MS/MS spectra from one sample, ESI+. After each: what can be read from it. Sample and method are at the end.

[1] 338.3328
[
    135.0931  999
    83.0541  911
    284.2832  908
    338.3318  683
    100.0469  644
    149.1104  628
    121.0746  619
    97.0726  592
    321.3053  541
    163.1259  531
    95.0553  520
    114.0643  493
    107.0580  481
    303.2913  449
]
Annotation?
Precursor loses NH3 to 321.3053. Formula: undetermined. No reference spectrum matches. It comes off at 409 s.

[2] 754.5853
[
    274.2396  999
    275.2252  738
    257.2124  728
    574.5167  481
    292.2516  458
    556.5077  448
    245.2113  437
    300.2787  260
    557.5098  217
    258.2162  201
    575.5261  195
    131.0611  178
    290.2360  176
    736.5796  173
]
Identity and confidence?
Formula: undetermined. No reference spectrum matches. It comes off at 408 s.

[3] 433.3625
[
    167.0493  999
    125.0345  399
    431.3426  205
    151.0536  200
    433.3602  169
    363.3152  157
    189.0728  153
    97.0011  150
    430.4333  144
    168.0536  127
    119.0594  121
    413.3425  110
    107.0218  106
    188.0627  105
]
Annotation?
By mass alone: 125.0345 C5H5N2O2+. Formula: undetermined. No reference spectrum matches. It comes off at 399 s.

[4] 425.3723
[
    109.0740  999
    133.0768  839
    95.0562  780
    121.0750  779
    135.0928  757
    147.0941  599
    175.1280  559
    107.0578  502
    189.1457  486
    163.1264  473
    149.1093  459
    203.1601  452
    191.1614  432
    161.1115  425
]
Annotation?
Formula: undetermined. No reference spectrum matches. It comes off at 403 s.

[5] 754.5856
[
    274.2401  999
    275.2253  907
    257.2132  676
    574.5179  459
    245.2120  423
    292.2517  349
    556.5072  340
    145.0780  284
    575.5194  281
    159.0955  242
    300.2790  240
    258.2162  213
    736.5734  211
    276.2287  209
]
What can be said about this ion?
Precursor loses H2O to 736.5734. Formula: undetermined. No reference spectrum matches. It comes off at 410 s.

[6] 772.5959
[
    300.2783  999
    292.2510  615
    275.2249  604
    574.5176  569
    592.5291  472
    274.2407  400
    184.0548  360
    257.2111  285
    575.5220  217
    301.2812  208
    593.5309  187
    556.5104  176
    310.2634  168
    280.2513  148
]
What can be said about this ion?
Formula: undetermined. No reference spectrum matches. It comes off at 403 s.

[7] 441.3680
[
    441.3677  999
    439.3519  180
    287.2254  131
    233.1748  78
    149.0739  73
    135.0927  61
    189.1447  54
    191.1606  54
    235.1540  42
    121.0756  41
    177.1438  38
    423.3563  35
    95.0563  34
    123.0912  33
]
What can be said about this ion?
Precursor loses H2O to 423.3563. By mass alone: 123.0912 C7H11N2+, 121.0756 C7H9N2+. Formula: undetermined. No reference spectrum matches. It comes off at 398 s.

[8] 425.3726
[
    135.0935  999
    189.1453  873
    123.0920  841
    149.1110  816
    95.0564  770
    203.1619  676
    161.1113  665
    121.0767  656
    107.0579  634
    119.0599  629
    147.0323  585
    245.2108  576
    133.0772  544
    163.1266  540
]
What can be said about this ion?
By mass alone: 123.0920 C7H11N2+, 119.0599 C7H7N2+. Formula: undetermined. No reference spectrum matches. It comes off at 400 s.

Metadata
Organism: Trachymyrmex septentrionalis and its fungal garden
Instrument: impact HD
Study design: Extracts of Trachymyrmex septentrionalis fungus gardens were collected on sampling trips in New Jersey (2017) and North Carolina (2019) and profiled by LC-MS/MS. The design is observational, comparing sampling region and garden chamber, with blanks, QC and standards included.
This injection: extract: dichloromethane:methanol 2:1; material: fungus garden; latitude and longitude as deposited: 35.86 N, 78.76 W; chamber: bottom
Project: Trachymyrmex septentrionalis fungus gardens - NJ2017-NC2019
